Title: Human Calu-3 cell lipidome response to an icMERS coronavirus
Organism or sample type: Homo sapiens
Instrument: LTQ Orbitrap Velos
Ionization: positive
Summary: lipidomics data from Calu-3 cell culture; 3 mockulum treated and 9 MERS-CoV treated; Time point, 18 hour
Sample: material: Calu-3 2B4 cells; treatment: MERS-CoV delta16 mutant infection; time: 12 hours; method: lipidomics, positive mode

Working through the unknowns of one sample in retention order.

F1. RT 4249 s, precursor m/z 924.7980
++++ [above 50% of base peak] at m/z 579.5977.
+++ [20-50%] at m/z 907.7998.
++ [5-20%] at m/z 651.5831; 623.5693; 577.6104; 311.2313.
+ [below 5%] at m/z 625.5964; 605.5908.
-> Best ion formula, uncertain: C59H106NO6+. This scan alone may not settle the call.

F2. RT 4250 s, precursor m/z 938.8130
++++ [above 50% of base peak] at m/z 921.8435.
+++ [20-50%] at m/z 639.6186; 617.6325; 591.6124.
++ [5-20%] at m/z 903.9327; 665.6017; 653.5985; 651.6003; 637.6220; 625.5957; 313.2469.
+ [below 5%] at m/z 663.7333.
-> Best ion formula, uncertain: C60H108NO6+. This scan alone may not settle the call.

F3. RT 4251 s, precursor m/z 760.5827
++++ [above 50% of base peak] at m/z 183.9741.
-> Best ion formula, uncertain: C42H83NO8P+. This scan alone may not settle the call. Some main peaks are unassigned, so the spectrum may be mixed.

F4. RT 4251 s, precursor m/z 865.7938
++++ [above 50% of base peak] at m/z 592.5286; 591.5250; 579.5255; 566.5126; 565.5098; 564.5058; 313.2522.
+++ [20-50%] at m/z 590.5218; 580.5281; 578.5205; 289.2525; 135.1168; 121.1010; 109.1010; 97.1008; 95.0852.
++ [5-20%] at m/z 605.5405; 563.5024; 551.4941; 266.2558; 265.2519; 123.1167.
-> Best ion formula, uncertain: C53H105N2O6+. This ion alone may not settle the call.
Fragment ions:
  95.0852 = C7H11+
  97.1008 = C7H13+
  109.1010 = C8H13+
  121.1010 = C9H13+
  123.1167 = C9H15+
  135.1168 = C10H15+
  265.2519 = C18H33O+
  289.2525 = C20H33O+
  313.2522 = C22H33O+
  563.5024 = C36H67O4+
  566.5126 = C35H68NO4+
  580.5281 = C36H70NO4+
  592.5286 = C37H70NO4+

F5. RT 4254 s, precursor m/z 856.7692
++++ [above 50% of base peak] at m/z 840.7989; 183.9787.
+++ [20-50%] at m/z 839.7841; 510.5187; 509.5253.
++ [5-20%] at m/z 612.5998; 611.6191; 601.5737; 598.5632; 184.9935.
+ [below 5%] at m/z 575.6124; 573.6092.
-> Best ion formula, uncertain: C55H102NO5+. This scan alone may not settle the call. Some main peaks are unassigned, so the spectrum may be mixed.

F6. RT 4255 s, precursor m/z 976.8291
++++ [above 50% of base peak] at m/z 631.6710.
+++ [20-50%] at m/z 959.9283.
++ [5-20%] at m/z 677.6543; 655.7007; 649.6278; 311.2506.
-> The ion is C63H110NO6+. This scan alone may not settle the call.

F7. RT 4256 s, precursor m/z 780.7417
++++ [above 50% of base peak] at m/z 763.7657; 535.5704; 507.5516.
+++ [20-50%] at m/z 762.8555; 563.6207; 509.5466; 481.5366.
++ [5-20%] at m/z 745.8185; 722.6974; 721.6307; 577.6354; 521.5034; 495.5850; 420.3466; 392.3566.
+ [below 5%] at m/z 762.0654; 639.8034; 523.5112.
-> Best ion formula, uncertain: C49H98NO5+.

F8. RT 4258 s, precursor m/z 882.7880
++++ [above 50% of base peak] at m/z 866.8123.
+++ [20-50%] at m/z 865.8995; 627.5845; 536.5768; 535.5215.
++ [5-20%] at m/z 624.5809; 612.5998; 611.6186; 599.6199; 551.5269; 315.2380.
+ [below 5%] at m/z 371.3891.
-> Best ion formula, uncertain: C57H104NO5+. This scan alone may not settle the call.
